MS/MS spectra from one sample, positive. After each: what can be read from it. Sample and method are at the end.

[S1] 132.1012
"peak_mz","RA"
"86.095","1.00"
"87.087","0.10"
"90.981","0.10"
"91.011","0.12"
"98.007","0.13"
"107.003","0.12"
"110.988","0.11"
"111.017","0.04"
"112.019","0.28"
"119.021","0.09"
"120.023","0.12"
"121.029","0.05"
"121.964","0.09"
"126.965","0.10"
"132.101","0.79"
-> Neutral losses: CH2O2 to 86.095. Tentatively Leucine, CC(C)CC(N)C(=O)O or a related isomer (C6H13NO2, [M+H]+). Likely class: Carboxylic acids and derivatives. A better scan would help confirm this. Elutes at 13.6 min.
Ranked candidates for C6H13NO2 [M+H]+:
Leucine, CC(C)CC(N)C(=O)O: 0.55
Isoleucine, CCC(C)C(N)C(=O)O: 0.07
other: 0.38

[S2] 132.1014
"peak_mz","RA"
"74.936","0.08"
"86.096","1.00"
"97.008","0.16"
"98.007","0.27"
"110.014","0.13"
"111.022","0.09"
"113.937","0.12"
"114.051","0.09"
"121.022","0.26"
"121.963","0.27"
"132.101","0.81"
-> Neutral losses: CH2O2 to 86.096. Likely formula C6H13NO2 ([M+H]+, ion C6H14NO2+). Elutes at 13.6 min.

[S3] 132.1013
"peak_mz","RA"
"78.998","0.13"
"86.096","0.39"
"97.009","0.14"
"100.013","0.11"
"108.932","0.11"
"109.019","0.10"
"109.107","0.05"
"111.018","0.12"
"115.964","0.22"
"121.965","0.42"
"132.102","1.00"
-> Neutral losses: CH2O2 to 86.096. Likely formula C6H13NO2 ([M+H]+, ion C6H14NO2+). Elutes at 13.7 min.

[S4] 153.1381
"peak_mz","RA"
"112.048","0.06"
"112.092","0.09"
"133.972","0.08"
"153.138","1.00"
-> Tentative composition C9H17N2+. A better scan would help confirm this. Elutes at 13.7 min.

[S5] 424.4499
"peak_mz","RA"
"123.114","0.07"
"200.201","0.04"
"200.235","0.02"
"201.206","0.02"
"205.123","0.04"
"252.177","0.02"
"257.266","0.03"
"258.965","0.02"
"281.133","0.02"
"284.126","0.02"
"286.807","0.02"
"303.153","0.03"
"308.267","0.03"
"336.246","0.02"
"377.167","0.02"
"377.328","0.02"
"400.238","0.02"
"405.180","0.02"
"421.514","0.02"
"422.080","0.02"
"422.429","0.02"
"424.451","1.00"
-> Tentative composition C28H58NO+. A better scan would help confirm this. Elutes at 13.7 min.

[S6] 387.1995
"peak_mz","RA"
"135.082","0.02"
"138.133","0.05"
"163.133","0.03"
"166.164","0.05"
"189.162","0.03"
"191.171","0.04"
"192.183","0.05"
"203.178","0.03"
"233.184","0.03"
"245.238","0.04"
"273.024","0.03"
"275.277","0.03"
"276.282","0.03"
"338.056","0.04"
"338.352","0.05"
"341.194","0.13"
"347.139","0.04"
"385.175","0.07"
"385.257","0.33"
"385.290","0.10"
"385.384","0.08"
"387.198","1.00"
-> Neutral losses: CH2O2 to 341.194. Small ions: 163.133 C8H19O3+. Elutes at 13.8 min.

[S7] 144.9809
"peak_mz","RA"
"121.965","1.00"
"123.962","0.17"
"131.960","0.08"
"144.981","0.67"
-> Reads as inorganic or metal-containing ion. Elutes at 13.8 min.

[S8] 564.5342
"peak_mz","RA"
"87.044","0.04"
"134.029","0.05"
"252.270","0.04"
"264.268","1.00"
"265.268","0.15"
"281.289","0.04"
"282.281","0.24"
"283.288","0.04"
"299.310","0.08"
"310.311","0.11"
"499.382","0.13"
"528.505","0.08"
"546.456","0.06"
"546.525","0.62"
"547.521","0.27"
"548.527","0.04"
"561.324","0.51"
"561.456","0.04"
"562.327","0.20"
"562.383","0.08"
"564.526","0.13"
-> Composition C36H70NO3+; not identified further. A better scan would help confirm this. Elutes at 13.8 min.

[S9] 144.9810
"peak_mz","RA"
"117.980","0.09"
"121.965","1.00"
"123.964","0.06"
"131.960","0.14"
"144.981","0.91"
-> Reads as inorganic or metal-containing ion. Elutes at 13.8 min.

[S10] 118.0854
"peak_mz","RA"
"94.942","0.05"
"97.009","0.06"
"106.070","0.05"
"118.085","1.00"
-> Tentative composition C5H12NO2+. A better scan would help confirm this. Elutes at 13.9 min.

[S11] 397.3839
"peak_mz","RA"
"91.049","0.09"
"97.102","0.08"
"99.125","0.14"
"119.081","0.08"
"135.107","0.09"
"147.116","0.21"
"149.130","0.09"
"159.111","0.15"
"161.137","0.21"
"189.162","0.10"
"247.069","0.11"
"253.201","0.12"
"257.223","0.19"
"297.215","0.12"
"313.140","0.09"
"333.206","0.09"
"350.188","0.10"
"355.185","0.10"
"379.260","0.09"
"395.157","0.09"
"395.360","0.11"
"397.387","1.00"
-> Small ions: 147.116 C11H15+, 119.081 C4H11N2O2+. Elutes at 13.9 min.

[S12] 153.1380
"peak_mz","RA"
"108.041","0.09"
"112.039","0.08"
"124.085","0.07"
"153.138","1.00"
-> Tentative composition C9H17N2+. A better scan would help confirm this. Elutes at 13.9 min.

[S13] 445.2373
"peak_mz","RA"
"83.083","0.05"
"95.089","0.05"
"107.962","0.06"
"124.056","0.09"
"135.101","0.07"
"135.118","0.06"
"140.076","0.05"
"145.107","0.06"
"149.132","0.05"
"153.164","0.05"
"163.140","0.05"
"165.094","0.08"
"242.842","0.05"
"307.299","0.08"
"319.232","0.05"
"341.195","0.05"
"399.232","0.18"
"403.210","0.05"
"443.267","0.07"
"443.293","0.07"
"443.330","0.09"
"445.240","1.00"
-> Small ions: 145.107 C5H13N4O+, 135.101 C6H15O3+. Elutes at 13.9 min.

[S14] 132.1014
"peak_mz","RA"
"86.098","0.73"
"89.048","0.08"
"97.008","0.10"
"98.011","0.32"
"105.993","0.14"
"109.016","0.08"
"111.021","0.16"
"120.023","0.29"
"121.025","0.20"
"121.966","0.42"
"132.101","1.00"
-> Composition C6H14NO2+; not identified further. Elutes at 14.0 min.

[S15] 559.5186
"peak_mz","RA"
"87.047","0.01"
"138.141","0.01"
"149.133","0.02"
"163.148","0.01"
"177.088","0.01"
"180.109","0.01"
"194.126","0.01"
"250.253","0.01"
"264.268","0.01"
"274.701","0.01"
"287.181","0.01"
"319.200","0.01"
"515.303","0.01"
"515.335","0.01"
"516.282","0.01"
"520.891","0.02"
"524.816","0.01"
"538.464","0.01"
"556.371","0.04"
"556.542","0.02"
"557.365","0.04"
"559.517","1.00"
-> Tentative composition C34H68N2NaO2+. This ion alone may not settle the call. Elutes at 14.2 min.

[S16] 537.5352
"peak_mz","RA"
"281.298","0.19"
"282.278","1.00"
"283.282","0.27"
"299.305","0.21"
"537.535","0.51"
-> Tentatively N-[2-(hexadecanoylamino)ethyl]hexadecanamide, CCCCCCCCCCCCCCCC(=O)NCCNC(=O)CCCCCCCCCCCCCCC or a related isomer (C34H68N2O2, [M+H]+). A better scan would help confirm this. Elutes at 14.2 min.
Ranked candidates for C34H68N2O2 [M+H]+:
N-[2-(hexadecanoylamino)ethyl]hexadecanamide, CCCCCCCCCCCCCCCC(=O)NCCNC(=O)CCCCCCCCCCCCCCC: 0.62
other: 0.38

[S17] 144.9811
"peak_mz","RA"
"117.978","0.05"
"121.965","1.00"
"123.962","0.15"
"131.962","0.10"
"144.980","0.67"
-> Reads as inorganic or metal-containing ion. Elutes at 14.3 min.

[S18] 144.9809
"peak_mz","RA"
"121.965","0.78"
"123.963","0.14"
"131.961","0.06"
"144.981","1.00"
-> Reads as inorganic or metal-containing ion. Elutes at 14.4 min.

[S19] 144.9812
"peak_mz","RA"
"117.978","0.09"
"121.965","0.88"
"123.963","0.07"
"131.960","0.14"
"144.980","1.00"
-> Reads as inorganic or metal-containing ion. Elutes at 14.4 min.

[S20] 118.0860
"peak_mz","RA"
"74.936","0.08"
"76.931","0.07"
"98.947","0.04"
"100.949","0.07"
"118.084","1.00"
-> Composition C5H12NO2+; not identified further. Elutes at 14.4 min.

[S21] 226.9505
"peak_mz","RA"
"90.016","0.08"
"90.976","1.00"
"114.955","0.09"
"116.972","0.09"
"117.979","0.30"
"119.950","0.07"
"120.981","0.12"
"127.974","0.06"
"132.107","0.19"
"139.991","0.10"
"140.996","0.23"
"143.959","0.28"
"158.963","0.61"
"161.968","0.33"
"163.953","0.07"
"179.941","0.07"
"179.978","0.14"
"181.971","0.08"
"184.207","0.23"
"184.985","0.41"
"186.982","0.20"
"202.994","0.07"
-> Reads as inorganic or metal-containing ion. Elutes at 14.6 min.

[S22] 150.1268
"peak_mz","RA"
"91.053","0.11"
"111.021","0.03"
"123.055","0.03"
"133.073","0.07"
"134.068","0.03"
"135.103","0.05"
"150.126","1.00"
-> Neutral losses: C3H9N to 91.053. Composition C10H16N+; not identified further. A better scan would help confirm this. Elutes at 14.6 min.

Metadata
Sample origin: Mus musculus
Mass spectrometer: maXis
Study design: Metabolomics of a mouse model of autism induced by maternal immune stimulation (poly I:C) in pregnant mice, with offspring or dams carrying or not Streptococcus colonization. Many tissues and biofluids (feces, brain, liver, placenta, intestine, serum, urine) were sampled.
Material: feces
Treatment: poly I:C, no Streptococcus
Study: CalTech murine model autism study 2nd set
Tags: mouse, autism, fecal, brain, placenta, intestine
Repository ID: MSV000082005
